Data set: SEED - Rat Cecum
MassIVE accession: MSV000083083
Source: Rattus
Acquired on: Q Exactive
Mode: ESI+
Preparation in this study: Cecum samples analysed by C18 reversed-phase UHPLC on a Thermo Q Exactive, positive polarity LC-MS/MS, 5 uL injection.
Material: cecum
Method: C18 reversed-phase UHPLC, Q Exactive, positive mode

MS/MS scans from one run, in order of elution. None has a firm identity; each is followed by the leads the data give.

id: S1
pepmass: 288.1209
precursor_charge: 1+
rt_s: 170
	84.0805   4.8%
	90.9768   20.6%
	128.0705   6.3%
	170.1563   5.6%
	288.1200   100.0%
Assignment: Ion formula probably C14H19NNaO4+. This scan alone may not settle the call.

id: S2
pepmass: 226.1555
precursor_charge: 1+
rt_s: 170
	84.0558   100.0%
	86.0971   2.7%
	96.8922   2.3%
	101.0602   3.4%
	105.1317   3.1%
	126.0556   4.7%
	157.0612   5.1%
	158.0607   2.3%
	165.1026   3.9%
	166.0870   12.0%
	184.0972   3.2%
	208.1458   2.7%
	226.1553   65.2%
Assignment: Ion C11H20N3O2+, likely [M+H]+ of C11H19N3O2; structure open. This scan alone may not settle the call. Estimated probability 0.75.
Assigned peaks: 84.0558 = C3H6N3+; 126.0556 = C6H8NO2+; 166.0870 = C9H12NO2+; 226.1553 = C11H20N3O2+ (precursor)

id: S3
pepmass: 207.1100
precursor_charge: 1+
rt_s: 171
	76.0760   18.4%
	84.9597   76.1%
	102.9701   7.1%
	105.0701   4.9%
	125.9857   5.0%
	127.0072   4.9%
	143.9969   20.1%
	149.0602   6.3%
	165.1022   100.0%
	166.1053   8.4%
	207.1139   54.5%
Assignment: Ion C11H15N2O2+, likely [M+H]+ of C11H14N2O2; structure open. Estimated probability 0.85.
Assigned peaks: 76.0760 = C3H10NO+; 105.0701 = C8H9+; 149.0602 = C9H9O2+; 165.1022 = C9H13N2O+; 207.1139 = C11H15N2O2+ (precursor)

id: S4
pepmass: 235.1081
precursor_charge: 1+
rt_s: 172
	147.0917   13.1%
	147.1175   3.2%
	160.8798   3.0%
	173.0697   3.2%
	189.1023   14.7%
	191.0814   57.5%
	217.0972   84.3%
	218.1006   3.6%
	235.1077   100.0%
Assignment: [M+H]+ of C12H14N2O3; best candidate, uncertain: 4-(2-hydroxyethyl)-6,7-dimethyl-1H-quinoxaline-2,3-dione, Cc1cc2[nH]c(=O)c(=O)n(CCO)c2cc1C. Estimated probability 0.56.
Possible structures for C12H14N2O3 [M+H]+ (probability): 56% 4-(2-hydroxyethyl)-6,7-dimethyl-1H-quinoxaline-2,3-dione, Cc1cc2[nH]c(=O)c(=O)n(CCO)c2cc1C; 44% something else
Assigned peaks: 147.0917 = C9H11N2+; 189.1023 = C11H13N2O+; 191.0814 = C10H11N2O2+; 217.0972 = C12H13N2O2+; 235.1077 = C12H15N2O3+ (precursor)

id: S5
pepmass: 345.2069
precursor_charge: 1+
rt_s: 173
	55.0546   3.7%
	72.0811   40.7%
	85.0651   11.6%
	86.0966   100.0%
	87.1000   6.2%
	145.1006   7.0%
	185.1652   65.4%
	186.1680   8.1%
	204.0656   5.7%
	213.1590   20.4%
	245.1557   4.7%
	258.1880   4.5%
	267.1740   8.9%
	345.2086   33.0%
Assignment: Fragments with one fitting formula: 145.1006 C11H13+, 86.0966 C5H12N+, 85.0651 C5H9O+, 72.0811 C4H10N+.

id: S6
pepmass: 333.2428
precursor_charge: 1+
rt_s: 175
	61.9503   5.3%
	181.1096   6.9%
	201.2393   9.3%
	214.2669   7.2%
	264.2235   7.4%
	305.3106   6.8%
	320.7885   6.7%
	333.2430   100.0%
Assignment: Ion formula C21H33O3+; adduct and structure open. This scan alone may not settle the call.

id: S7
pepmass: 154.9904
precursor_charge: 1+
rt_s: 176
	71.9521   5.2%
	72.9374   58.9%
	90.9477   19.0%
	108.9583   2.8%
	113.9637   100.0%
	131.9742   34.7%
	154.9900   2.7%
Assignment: Likely inorganic or metal-containing ion. Estimated probability 0.80.

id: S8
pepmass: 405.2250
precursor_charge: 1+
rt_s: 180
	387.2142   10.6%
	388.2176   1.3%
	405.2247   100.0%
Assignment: Ion C21H34NaO6+, likely [M+Na]+ of C21H34O6; structure open. Estimated probability 0.98.
Possible structures for C21H34O6 [M+Na]+ (probability): 16% Sarcostin, CC(O)C1(O)CCC2(O)C3(O)CC=C4CC(O)CCC4(C)C3CC(O)C12C; 3% CC(O)C1(O)CCC2(O)C3CC=C4CC(O)CCC4(C)C3C(O)C2(O)C1C; 81% something else
Assigned peaks: 387.2142 = C21H32NaO5+; 405.2247 = C21H34NaO6+ (precursor)

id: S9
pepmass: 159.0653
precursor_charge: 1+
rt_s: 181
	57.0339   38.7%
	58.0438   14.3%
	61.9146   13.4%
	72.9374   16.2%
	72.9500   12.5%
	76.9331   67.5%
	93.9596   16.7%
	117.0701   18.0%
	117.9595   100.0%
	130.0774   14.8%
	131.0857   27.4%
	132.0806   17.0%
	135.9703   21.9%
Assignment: Ion formula probably C7H11O4+. This scan alone may not settle the call.

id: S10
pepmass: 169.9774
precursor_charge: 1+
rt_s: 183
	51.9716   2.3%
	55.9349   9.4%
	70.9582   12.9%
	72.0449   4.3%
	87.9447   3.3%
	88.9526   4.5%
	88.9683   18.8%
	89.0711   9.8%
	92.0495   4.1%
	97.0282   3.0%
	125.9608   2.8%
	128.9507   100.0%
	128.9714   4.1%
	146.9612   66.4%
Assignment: Likely inorganic or metal-containing ion. Estimated probability 0.80.

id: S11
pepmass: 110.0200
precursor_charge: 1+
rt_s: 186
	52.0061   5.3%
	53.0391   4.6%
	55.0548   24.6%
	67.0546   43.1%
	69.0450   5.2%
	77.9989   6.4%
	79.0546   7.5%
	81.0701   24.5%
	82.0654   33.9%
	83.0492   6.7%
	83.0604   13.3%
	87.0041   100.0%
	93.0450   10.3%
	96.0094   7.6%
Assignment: Probably not a sample metabolite as such: magnesium adduct ion, MgC2H4N3O+. This scan alone may not settle the call. Estimated probability 0.90.

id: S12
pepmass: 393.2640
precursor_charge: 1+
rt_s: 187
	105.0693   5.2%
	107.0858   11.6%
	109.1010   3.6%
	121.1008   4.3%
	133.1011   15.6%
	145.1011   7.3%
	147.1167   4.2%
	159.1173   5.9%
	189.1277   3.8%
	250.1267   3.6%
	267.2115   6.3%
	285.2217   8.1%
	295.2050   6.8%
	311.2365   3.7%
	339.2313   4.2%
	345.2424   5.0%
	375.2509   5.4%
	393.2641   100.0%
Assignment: Ion formula probably C23H37O5+. This scan alone may not settle the call. Estimated probability 0.87.
Possible structures for C23H36O5 [M+H]+ (probability): 4% 20,22-dihydrodigoxigenin, CC12CCC(O)CC1CCC1C2CC(O)C2(C)C(C3COC(=O)C3)CCC12O; 3% CC12CCC(O)CC1CCC1C2CCC2(C)C1CCC21OCOC12COCO2; 3% CC(=O)OC1CCC2(C)C3CCC4(C)C(OC(C)=O)CCC4C3C(C)C2(O)C1; 90% something else
Assigned peaks: 105.0693 = C8H9+; 107.0858 = C8H11+; 109.1010 = C8H13+; 121.1008 = C9H13+; 133.1011 = C10H13+; 145.1011 = C11H13+; 147.1167 = C11H15+; 159.1173 = C12H15+; 189.1277 = C13H17O+; 267.2115 = C20H27+; 285.2217 = C20H29O+; 295.2050 = C21H27O+; 311.2365 = C22H31O+; 339.2313 = C23H31O2+; 345.2424 = C22H33O3+; 393.2641 = C23H37O5+ (precursor)

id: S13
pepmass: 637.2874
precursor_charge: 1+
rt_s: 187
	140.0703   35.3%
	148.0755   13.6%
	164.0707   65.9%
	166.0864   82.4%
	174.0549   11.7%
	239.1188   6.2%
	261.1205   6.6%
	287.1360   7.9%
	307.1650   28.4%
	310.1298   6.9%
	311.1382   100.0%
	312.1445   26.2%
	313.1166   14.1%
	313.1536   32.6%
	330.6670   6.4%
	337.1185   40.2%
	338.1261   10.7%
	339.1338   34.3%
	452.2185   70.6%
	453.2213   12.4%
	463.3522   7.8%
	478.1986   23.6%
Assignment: Ion formula probably C33H41N4O9+. This scan alone may not settle the call. Estimated probability 0.70.
Assigned peaks: 140.0703 = C7H10NO2+; 148.0755 = C9H10NO+; 164.0707 = C9H10NO2+; 166.0864 = C9H12NO2+; 174.0549 = C10H8NO2+; 239.1188 = C15H15N2O+; 287.1360 = C11H19N4O5+; 307.1650 = C16H23N2O4+; 310.1298 = C15H20NO6+; 311.1382 = C18H19N2O3+; 313.1166 = C14H19NO7+•; 313.1536 = C18H21N2O3+; 337.1185 = C19H17N2O4+; 338.1261 = C19H18N2O4+•; 339.1338 = C19H19N2O4+; 452.2185 = C25H30N3O5+

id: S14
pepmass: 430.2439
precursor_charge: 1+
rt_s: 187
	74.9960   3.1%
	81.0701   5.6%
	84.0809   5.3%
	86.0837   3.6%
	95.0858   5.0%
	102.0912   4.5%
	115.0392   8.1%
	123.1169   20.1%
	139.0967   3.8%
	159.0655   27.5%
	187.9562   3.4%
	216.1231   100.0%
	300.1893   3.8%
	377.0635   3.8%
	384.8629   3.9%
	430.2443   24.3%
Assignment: [M+H]+ of C21H35NO8, probably COC(=O)CCC(=O)OCCN1C(C)(C)CC(OC(=O)CCC(=O)OC)CC1(C)C. Estimated probability 0.76.
Possible structures for C21H35NO8 [M+H]+ (probability): 76% COC(=O)CCC(=O)OCCN1C(C)(C)CC(OC(=O)CCC(=O)OC)CC1(C)C; 24% something else
Assigned peaks: 81.0701 = C6H9+; 84.0809 = C5H10N+ tetrahydropyridinium (piperidine type); 95.0858 = C7H11+; 102.0912 = C5H12NO+; 115.0392 = C5H7O3+ (piece *C(=O)CCC(=O)OC); 123.1169 = C9H15+; 159.0655 = C7H11O4+ (piece *CCOC(=O)CCC(=O)OC); 216.1231 = C10H18NO4+; 430.2443 = C21H36NO8+ (precursor)

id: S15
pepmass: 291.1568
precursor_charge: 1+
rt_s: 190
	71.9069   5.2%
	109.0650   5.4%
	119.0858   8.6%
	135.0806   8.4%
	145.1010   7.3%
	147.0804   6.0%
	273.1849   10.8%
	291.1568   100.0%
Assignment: Ion formula probably C15H24NaO4+. This scan alone may not settle the call. Estimated probability 0.70.
Assigned peaks: 109.0650 = C7H9O+; 119.0858 = C9H11+; 135.0806 = C9H11O+; 145.1010 = C11H13+; 147.0804 = C10H11O+; 291.1568 = C15H24NaO4+ (precursor)

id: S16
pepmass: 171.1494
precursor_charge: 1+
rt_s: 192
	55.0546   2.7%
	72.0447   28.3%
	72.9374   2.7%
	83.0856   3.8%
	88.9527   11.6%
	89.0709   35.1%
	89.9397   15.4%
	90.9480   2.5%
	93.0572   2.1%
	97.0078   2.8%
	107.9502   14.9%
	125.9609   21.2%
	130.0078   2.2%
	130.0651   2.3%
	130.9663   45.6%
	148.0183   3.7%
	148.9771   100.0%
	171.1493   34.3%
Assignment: Ion formula probably C9H19N2O+. Some main peaks are unassigned, so the spectrum may be mixed.

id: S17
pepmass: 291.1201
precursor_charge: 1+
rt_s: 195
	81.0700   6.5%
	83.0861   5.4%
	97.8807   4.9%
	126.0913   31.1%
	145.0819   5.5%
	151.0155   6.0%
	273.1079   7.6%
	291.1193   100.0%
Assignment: Ion formula probably C14H20NaO5+. This scan alone may not settle the call.

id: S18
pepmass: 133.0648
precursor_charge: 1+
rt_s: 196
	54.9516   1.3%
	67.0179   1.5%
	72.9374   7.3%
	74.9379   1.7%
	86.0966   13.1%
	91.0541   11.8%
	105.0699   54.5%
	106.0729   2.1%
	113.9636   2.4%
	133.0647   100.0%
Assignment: Losses from the precursor: CO to 105.0699, C2H2O to 91.0541. Fragments with one fitting formula: 105.0699 C8H9+, 91.0541 C7H7+, 86.0966 C5H12N+.

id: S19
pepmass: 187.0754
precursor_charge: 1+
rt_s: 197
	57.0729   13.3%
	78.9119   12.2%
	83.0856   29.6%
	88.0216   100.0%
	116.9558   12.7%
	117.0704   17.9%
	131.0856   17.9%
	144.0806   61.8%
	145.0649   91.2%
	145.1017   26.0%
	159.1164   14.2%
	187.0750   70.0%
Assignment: Ion formula C12H11O2+; adduct and structure open.

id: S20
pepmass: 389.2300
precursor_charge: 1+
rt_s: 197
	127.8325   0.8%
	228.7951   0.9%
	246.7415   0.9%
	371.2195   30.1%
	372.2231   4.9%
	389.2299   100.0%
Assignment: [M+Na]+ of C21H34O5; a weak lead is Arbaprostil, CCCCCC(C)(O)C=CC1C(O)CC(=O)C1CC=CCCCC(=O)O or something close to it. Estimated probability 0.52.
Possible structures for C21H34O5 [M+Na]+ (probability): 47% Arbaprostil, CCCCCC(C)(O)C=CC1C(O)CC(=O)C1CC=CCCCC(=O)O; 8% 15(R)-15-methyl Prostaglandin D2, CCCCCC(C)(O)C=CC1C(=O)CC(O)C1CC=CCCCC(=O)O; 8% CCCCC(C)C(O)C=CC1C(O)CC(=O)C1CC=CCCCC(=O)O; 3% CCCCCC(O)C=C(C)C1C(O)CC(=O)C1CC=CCCCC(=O)O; 34% something else
Assigned peaks: 371.2195 = C21H32NaO4+; 389.2299 = C21H34NaO5+ (precursor)

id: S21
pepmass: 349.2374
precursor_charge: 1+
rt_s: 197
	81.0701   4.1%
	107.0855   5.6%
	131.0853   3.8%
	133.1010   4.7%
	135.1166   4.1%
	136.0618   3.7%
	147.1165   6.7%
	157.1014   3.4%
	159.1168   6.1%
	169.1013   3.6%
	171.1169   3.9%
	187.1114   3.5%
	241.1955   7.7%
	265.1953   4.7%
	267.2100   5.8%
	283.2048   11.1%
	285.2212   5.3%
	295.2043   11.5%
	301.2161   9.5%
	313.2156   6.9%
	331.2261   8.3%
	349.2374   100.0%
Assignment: Ion formula C21H33O4+; adduct and structure open. Likely class: Steroids and steroid derivatives. Estimated probability 1.00.
Assigned peaks: 81.0701 = C6H9+; 107.0855 = C8H11+; 131.0853 = C10H11+; 133.1010 = C10H13+; 135.1166 = C10H15+; 147.1165 = C11H15+; 157.1014 = C12H13+; 159.1168 = C12H15+; 169.1013 = C13H13+; 171.1169 = C13H15+; 187.1114 = C13H15O+; 241.1955 = C18H25+; 265.1953 = C20H25+; 267.2100 = C20H27+; 283.2048 = C20H27O+; 285.2212 = C20H29O+; 301.2161 = C20H29O2+; 313.2156 = C21H29O2+; 331.2261 = C21H31O3+; 349.2374 = C21H33O4+ (precursor)

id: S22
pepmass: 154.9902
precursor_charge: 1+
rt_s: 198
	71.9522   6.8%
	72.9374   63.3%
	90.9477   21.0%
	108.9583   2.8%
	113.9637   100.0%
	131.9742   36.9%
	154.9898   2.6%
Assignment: Likely inorganic or metal-containing ion. Estimated probability 0.80.
